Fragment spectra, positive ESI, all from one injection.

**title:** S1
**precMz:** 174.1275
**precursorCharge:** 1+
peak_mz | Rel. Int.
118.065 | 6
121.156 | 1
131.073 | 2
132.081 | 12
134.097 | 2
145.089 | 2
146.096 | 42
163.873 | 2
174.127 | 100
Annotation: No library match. Formula: undetermined. By mass alone: 146.096 C10H12N+, 132.081 C9H10N+, 118.065 C8H8N+. It comes off at 7.8 min.

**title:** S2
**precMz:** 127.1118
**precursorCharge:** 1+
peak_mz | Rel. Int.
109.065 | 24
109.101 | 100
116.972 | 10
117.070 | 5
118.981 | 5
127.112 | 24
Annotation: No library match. Formula: undetermined. By mass alone: 109.101 C8H13+. It comes off at 7.9 min.

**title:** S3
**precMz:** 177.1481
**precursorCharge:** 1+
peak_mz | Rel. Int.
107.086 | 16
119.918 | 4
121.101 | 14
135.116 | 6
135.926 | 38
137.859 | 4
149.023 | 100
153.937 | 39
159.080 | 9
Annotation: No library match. Formula: undetermined. It comes off at 8.0 min.

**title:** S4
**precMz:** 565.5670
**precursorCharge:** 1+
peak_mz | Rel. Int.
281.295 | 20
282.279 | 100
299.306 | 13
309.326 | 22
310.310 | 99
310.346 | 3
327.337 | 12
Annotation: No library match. Formula: undetermined. It comes off at 8.1 min.

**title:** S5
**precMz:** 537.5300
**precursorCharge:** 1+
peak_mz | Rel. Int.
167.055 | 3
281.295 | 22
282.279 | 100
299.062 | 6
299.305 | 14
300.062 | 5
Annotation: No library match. Formula: undetermined. It comes off at 8.1 min.

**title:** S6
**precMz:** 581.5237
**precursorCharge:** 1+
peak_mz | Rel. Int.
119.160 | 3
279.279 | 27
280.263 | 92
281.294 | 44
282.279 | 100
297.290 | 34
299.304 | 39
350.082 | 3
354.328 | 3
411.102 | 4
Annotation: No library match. Formula: undetermined. It comes off at 8.2 min.

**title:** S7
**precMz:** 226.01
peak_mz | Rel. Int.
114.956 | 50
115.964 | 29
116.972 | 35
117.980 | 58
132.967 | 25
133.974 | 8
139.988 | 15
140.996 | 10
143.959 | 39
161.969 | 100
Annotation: Likely inorganic or metal-containing ion. It comes off at 8.2 min.

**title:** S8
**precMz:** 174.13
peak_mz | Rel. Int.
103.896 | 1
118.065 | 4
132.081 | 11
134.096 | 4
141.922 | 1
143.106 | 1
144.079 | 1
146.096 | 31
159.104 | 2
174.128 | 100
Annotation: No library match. Formula: undetermined. It comes off at 8.2 min.

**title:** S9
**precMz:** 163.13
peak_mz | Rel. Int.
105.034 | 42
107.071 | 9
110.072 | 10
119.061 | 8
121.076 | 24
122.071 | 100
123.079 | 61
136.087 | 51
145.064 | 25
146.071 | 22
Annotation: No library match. Formula: undetermined. It comes off at 8.6 min.

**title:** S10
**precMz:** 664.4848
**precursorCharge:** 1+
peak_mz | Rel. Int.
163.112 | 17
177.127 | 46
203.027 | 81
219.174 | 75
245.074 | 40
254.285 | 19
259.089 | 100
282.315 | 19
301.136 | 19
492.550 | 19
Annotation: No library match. Formula: undetermined. It comes off at 8.6 min.

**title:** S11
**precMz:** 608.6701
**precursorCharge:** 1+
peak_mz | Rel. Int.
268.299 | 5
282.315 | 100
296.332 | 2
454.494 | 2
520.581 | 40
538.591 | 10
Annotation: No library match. Formula: undetermined. It comes off at 8.7 min.

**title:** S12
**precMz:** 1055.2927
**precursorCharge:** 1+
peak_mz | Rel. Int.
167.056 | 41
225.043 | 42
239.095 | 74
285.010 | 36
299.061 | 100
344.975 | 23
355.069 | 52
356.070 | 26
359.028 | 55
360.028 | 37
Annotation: Likely siloxane background ion. It comes off at 8.7 min.

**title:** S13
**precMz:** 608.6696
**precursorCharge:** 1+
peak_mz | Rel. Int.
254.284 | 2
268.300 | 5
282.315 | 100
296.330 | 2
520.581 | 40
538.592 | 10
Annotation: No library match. Formula: undetermined. It comes off at 9.1 min.

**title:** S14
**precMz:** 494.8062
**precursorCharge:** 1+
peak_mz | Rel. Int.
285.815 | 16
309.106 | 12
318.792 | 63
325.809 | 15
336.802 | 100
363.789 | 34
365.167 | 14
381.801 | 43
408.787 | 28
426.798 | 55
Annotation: Likely inorganic or metal-containing ion. It comes off at 9.1 min.

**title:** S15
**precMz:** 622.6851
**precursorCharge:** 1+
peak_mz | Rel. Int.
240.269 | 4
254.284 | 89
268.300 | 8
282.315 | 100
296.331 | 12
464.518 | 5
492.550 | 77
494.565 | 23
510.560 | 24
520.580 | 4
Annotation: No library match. Formula: undetermined. It comes off at 9.1 min.

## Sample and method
Instrument: qExactive
Method: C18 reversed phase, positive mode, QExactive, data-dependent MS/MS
Run type: blank
Study: Fermentation Festival Samples GNPS
Tags: Fermentation
Repository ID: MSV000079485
